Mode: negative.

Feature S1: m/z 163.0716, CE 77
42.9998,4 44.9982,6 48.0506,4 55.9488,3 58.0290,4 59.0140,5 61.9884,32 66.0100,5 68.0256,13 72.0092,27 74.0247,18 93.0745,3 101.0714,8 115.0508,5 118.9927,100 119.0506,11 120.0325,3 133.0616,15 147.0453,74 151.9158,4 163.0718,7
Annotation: By mass alone: 74.0247 C2H4NO2-, 72.0092 C2H2NO2-, 68.0256 C2H2N3-, 59.0140 C2H3O2-. The spectrum may be mixed. Retention time: 305 s.

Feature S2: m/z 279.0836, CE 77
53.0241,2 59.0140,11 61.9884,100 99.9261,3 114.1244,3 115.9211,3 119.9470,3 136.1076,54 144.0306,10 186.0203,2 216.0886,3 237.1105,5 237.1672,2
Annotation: Fragment formulas: 144.0306 C5H6NO4-, 59.0140 C2H3O2-. Ion formula probably C9H15N2O8-. (p = 0.57). Retention time: 304 s.

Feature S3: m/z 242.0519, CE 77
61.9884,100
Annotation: Neutral losses: C6H12O6 to 61.9884. Ion formula probably C6H12NO9-. (p = 0.51). Retention time: 304 s.

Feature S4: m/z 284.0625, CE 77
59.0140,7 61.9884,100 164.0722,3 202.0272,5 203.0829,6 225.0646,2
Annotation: Ion formula probably C8H14NO10-. (p = 0.60). Retention time: 301 s.

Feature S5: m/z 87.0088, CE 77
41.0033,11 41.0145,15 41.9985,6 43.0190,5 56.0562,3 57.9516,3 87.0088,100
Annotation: Neutral losses: CO2 to 43.0190, CH2O2 to 41.0033. Fragments: 43.0190 C2H3O-, 41.0033 C2HO-. Ion formula C3H3O3-; adduct and structure open. The spectrum may be mixed. Retention time: 300 s.

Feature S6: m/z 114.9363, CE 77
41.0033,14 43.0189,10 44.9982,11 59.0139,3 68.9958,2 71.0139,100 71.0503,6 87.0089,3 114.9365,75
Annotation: No annotation. The spectrum may be mixed. Retention time: 301 s.

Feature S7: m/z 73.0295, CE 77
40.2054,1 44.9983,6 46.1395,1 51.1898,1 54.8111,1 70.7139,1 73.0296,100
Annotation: Neutral losses: C2H4 to 44.9983. Ion formula C3H5O2-; adduct and structure open. This scan alone may not settle the call. (p = 0.98). Retention time: 302 s.
Structure candidates for C3H6O2 [M-H]-, most likely first: propionate, CCC(=O)O 9% | Hydroxyacetone, CC(=O)CO 5% | Methyl acetate, COC(C)=O 3% | not listed 83%

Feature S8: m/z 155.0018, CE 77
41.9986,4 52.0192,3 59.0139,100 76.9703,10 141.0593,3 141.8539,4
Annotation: Ion formula probably C3H7O5S-. This scan alone may not settle the call. (p = 0.87). Retention time: 304 s.

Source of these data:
Species: Mus musculus
Mass spectrometer: Thermo orbitrap exploris 240
Preparation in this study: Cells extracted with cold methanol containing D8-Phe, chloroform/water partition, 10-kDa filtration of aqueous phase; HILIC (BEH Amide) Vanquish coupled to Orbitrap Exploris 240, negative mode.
Study design: Differentiated mouse brown adipocytes, control (empty vector) and MBC knockout, were traced with 13C-labelled branched-chain amino acids (Leu, Ile, Val) to follow carbon flux. Cells were collected at 2, 6 and 24 h after switching to the tracer medium, with unlabeled control cells.
Genotype: MBC knockout
Material: differentiated brown adipocytes
Time: 2 h
Treatment: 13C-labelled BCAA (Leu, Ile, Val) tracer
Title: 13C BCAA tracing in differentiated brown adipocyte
